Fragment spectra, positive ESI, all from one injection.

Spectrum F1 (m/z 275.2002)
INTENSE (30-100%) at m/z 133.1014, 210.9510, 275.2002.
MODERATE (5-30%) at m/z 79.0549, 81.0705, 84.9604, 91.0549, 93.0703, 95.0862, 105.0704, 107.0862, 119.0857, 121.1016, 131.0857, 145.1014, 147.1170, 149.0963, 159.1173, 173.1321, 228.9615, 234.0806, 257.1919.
Composition C18H27O2+; not identified further. Class: Fatty Acyls. Eluted at 255 s.
Peak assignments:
79.0549 = C6H7+
81.0705 = C6H9+
91.0549 = C7H7+
93.0703 = C7H9+
95.0862 = C7H11+
105.0704 = C8H9+
107.0862 = C8H11+
119.0857 = C9H11+
121.1016 = C9H13+
131.0857 = C10H11+
133.1014 = C10H13+
145.1014 = C11H13+
147.1170 = C11H15+
149.0963 = C10H13O+
159.1173 = C12H15+
173.1321 = C13H17+
275.2002 = precursor

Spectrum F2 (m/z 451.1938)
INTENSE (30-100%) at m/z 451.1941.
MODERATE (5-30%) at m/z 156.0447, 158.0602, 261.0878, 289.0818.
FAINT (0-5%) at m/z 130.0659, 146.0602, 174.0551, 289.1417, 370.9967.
Neutral losses: C6H10O5 to 289.1417. Eluted at 150 s.

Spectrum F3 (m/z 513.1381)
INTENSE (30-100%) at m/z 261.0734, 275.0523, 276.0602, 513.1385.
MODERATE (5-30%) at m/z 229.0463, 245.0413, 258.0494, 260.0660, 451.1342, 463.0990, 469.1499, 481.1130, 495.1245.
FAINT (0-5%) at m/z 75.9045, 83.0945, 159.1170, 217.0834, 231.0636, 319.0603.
Ion C24H26NaO11+, likely [M+Na]+ of C24H26O11; structure open. Eluted at 248 s.
Peak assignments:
159.1170 = C12H15+
217.0834 = C11H14NaO3+
231.0636 = C11H12NaO4+
260.0660 = C12H13NaO5+•
261.0734 = C12H14NaO5+
275.0523 = C12H12NaO6+
276.0602 = C12H13NaO6+•
481.1130 = C23H22NaO10+
513.1385 = precursor

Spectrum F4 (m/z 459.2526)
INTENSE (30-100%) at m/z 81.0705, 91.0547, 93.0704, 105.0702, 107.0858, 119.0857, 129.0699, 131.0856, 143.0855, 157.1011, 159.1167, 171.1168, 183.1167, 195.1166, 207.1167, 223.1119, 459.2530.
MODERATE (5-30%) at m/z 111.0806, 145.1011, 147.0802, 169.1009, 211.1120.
Formula candidates: C30H35O4+, score 0.83. Assuming C30H35O4+: assigned ions: 223.1119 C16H15O+, 211.1120 C15H15O+, 207.1167 C16H15+, 195.1166 C15H15+, 183.1167 C14H15+, 171.1168 C13H15+, 169.1009 C13H13+, 159.1167 C12H15+, 157.1011 C12H13+, 147.0802 C10H11O+, 145.1011 C11H13+, 143.0855 C11H11+, 131.0856 C10H11+, 129.0699 C10H9+, 119.0857 C9H11+, 111.0806 C7H11O+, 107.0858 C8H11+, 105.0702 C8H9+, 93.0704 C7H9+, 91.0547 C7H7+, 81.0705 C6H9+. Eluted at 344 s.

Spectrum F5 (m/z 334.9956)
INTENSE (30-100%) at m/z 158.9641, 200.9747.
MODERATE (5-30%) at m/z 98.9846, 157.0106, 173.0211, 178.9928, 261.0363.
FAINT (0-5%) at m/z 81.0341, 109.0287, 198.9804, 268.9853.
Reads as inorganic or metal-containing ion. Eluted at 44 s.

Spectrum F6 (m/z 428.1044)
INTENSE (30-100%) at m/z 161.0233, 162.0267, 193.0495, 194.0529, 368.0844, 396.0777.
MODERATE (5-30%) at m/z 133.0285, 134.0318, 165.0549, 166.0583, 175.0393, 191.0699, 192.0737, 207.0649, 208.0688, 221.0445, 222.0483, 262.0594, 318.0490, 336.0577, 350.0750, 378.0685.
Neutral losses: C2H4O2 to 368.0844. Eluted at 274 s.

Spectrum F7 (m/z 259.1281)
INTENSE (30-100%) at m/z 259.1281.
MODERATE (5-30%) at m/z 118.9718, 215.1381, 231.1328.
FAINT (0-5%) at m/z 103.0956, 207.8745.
Neutral losses: CO to 231.1328, CO2 to 215.1381. Eluted at 360 s.

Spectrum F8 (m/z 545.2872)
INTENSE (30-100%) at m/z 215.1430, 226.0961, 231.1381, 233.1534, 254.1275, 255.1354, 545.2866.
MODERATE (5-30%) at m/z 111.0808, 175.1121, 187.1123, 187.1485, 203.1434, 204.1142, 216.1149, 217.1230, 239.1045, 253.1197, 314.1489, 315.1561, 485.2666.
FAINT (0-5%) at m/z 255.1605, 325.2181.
Neutral losses: C2H4O2 to 485.2666. Small ions: 111.0808 C7H11O+. Eluted at 397 s.

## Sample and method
Sample origin: Stachytarpheta cayennensis
Acquired on: Q Exactive
Extract: methanol-water (4:1)
Material: plant
Method: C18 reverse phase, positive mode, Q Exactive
Latitude and longitude as deposited: 21.62 N, 158.01 W
Data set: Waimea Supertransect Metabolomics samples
